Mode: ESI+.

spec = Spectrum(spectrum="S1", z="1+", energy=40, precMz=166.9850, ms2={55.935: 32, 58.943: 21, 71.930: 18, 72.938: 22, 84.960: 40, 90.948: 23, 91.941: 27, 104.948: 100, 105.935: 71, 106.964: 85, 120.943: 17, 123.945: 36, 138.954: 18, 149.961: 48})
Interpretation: Reads as inorganic or metal-containing ion. Estimated probability 0.80. Eluted at 4.5 min.

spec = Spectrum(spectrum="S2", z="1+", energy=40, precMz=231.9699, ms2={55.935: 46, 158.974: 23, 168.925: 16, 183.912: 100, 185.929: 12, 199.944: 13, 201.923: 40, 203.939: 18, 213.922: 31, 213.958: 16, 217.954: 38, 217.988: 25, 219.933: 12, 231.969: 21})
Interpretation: Reads as inorganic or metal-containing ion. Estimated probability 0.80. The spectrum may be mixed. Eluted at 4.5 min.

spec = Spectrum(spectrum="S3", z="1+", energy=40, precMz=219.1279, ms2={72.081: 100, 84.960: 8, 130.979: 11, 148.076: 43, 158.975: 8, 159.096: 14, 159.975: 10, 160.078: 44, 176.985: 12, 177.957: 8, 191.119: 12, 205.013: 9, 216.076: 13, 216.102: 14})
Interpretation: Ion C8H19N4OS+, likely [M+H]+ of C8H18N4OS; structure open. Class: Carboxylic acids and derivatives. A better scan would help confirm this. Estimated probability 0.84. The spectrum may be mixed. Eluted at 4.5 min.

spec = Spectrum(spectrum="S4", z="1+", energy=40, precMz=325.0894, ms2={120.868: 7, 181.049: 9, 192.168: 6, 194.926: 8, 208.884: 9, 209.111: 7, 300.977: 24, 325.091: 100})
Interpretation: Ion formula probably C13H18NaO8+. A better scan would help confirm this. Eluted at 4.5 min.

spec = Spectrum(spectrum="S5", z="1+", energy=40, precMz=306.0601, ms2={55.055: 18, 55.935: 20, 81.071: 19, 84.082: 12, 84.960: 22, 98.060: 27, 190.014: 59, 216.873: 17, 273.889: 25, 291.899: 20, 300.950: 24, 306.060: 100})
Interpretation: Ion formula C10H13KN5O4+; adduct and structure open. Another ion of the same compound would help confirm this. The spectrum may be mixed. Eluted at 4.5 min.

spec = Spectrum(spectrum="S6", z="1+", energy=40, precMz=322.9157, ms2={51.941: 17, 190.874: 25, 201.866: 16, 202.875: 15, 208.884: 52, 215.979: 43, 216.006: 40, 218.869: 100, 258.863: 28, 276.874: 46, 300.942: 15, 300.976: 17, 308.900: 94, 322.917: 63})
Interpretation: Reads as inorganic or metal-containing ion. Estimated probability 0.80. Eluted at 4.5 min.

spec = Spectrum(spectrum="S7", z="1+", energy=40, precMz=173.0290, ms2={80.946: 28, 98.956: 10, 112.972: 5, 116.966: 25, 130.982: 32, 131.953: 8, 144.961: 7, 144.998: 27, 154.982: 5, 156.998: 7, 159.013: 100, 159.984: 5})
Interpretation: Probably not a sample metabolite as such: magnesium adduct ion, MgC4H6N4ONa+. Estimated probability 0.83. Eluted at 4.5 min.

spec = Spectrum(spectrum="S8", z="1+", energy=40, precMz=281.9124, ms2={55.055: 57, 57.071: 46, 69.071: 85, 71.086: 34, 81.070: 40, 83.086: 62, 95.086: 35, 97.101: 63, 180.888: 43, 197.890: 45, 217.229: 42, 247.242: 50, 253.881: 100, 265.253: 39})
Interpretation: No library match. No formula scored well. Losses from the precursor: C2H4 to 253.881. Low-mass fragments fit 81.070 C6H9+, 71.086 C5H11+, 69.071 C5H9+, 57.071 C4H9+, 55.055 C4H7+. The spectrum may be mixed. Eluted at 4.5 min.

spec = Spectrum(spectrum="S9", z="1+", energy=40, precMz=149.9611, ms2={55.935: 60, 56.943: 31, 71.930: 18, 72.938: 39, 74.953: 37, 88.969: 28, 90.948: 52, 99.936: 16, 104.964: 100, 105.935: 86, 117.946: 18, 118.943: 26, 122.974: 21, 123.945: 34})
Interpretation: Reads as inorganic or metal-containing ion. Estimated probability 0.80. Eluted at 4.5 min.

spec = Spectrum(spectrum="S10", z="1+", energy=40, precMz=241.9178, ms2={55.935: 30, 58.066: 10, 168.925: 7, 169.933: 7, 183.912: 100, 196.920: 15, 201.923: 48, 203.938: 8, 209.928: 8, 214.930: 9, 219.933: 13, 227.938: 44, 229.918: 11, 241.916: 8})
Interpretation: Reads as inorganic or metal-containing ion. Estimated probability 0.80. The spectrum may be mixed. Eluted at 4.5 min.

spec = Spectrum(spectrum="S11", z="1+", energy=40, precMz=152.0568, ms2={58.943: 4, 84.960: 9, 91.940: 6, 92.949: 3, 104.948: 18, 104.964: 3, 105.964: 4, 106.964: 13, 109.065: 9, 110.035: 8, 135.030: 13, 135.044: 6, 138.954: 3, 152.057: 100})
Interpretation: Ion formula C5H6N5O+; adduct and structure open. Eluted at 4.5 min.

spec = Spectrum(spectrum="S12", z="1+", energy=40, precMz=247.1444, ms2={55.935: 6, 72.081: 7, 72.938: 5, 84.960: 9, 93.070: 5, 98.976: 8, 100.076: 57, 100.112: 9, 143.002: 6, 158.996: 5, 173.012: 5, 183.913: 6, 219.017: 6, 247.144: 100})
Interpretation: Ion formula probably C14H19N2O2+. A better scan would help confirm this. Estimated probability 0.81. The spectrum may be mixed. Eluted at 4.5 min.

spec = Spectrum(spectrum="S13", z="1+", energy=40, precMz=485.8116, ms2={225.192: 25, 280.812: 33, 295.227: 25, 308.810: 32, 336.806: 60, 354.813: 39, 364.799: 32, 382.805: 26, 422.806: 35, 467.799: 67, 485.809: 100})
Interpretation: Reads as inorganic or metal-containing ion. Estimated probability 0.80. Eluted at 4.5 min.

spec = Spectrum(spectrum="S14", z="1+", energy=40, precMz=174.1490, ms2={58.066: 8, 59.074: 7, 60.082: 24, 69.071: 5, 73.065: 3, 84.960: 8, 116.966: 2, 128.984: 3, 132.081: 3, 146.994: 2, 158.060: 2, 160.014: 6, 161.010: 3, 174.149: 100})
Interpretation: Fragments: 60.082 C3H10N+, 58.066 C3H8N+. Ion C9H20NO2+, likely [M+H]+ of C9H19NO2; structure open. Estimated probability 0.70. Eluted at 4.5 min.

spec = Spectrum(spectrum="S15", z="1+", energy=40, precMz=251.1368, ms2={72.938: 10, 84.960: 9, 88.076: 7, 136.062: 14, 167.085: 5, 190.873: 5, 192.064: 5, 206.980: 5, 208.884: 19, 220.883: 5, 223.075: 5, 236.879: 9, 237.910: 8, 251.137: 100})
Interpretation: Ion formula C11H20N2NaO3+; adduct and structure open. Another ion of the same compound would help confirm this. Eluted at 4.5 min.

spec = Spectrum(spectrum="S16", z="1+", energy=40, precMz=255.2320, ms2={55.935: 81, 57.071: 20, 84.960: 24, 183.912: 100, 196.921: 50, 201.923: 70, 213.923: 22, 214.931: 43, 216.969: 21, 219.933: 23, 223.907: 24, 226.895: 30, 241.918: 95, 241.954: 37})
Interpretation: Ion formula probably C16H31O2+. The call may need more than this one scan. Much of the strong signal is not assigned to this ion. The spectrum may be mixed. Eluted at 4.5 min.

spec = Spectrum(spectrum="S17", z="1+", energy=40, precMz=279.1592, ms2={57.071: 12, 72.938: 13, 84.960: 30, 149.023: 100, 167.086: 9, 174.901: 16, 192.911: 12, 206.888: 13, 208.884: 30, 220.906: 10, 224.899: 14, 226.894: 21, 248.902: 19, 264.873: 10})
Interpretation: Assigned ions: 167.086 C13H11+, 149.023 C8H5O3+, 57.071 C4H9+. Ion formula C16H23O4+; adduct and structure open. Much of the strong signal is not assigned to this ion. The spectrum may be mixed. Eluted at 4.5 min.

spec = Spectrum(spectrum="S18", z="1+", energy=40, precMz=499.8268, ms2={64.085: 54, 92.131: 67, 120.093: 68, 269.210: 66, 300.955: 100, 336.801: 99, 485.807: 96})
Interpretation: Reads as inorganic or metal-containing ion. A better scan would help confirm this. Estimated probability 0.78. Eluted at 4.5 min.

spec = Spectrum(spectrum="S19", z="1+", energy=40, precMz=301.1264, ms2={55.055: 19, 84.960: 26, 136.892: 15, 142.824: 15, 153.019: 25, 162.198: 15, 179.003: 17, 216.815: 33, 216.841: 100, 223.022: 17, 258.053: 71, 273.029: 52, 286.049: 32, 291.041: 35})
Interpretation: Ion formula probably C12H22NaO7+. Another ion of the same compound would help confirm this. The spectrum may be mixed. Eluted at 4.5 min.

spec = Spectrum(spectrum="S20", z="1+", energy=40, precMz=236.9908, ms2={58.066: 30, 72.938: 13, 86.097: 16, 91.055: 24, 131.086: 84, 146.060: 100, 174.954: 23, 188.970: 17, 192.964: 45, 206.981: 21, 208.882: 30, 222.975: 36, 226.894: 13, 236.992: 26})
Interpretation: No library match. No formula scored well. The spectrum may be mixed. Eluted at 4.5 min.

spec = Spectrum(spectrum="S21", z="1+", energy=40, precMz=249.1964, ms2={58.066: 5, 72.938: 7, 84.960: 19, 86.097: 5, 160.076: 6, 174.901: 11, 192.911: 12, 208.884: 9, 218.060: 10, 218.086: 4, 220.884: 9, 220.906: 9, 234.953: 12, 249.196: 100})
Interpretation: Reads as inorganic or metal-containing ion. Estimated probability 0.80. The spectrum may be mixed. Eluted at 4.5 min.

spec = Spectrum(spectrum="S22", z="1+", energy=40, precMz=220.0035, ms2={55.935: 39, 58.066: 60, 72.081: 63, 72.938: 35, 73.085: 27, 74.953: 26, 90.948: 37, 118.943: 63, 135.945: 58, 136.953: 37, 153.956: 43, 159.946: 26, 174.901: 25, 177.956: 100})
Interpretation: Reads as inorganic or metal-containing ion. Estimated probability 0.80. The spectrum may be mixed. Eluted at 4.5 min.

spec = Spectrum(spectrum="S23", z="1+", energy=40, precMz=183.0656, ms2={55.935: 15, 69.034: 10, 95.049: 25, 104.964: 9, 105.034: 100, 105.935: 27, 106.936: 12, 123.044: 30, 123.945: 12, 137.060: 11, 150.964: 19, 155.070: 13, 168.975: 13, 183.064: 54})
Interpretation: Main product ions: 155.070 C8H11O3+, 123.044 C7H7O2+, 105.034 C7H5O+, 95.049 C6H7O+. Ion formula probably C9H11O4+. Estimated probability 0.83. The spectrum may be mixed. Eluted at 4.5 min.

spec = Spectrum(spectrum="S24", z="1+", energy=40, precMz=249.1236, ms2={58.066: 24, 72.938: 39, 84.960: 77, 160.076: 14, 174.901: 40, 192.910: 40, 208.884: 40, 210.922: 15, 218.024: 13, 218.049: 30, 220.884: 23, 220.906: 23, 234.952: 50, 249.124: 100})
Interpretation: Reads as inorganic or metal-containing ion. Estimated probability 0.80. The spectrum may be mixed. Eluted at 4.5 min.

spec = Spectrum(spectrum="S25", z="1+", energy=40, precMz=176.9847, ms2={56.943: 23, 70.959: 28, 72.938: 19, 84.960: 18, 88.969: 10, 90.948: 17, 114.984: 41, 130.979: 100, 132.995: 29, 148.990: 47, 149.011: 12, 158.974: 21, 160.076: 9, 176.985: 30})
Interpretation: Reads as inorganic or metal-containing ion. Estimated probability 0.80. Eluted at 4.5 min.

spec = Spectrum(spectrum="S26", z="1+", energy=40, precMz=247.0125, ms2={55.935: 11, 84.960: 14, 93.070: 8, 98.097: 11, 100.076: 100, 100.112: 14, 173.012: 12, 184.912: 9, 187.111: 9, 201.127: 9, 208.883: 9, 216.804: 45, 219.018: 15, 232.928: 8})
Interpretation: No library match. No formula scored well. The spectrum may be mixed. Eluted at 4.5 min.

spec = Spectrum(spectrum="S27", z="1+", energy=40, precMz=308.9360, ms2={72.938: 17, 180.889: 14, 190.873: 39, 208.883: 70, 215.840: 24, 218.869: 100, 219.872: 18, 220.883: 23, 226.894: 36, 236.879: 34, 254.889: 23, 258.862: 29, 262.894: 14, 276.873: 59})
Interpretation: Reads as inorganic or metal-containing ion. Estimated probability 0.80. The spectrum may be mixed. Eluted at 4.5 min.

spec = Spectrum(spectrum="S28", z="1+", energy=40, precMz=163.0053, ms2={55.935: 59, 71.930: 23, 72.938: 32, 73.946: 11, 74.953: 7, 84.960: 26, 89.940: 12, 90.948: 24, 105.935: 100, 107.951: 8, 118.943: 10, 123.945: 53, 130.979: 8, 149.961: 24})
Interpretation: Reads as inorganic or metal-containing ion. Estimated probability 0.80. The spectrum may be mixed. Eluted at 4.5 min.

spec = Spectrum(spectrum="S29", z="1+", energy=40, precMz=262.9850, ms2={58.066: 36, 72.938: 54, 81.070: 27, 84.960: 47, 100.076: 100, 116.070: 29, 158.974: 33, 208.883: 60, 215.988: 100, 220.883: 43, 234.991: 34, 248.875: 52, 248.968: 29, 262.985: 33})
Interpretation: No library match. No formula scored well. Losses from the precursor: CO to 234.991. Low-mass fragments fit 58.066 C3H8N+. The spectrum may be mixed. Eluted at 4.5 min.

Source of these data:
Species: Triticum aestivum
Instrument: Thermo Q Exactive HF-X Orbitrap
Sample metadata: extract: 80% methanol; material: grain; method: positive polarity, C18; strain: Zhengmai 7698; cultivar: ZM7698; chromatography: Reversed phase; Thermo Hypersil GOLD C18 (100 x 2.1mm, 1.9um)
Title: Comparative untargeted metabolomics analysis the wheat grains in cultivars zhengmai 7698 and zhoumai 22
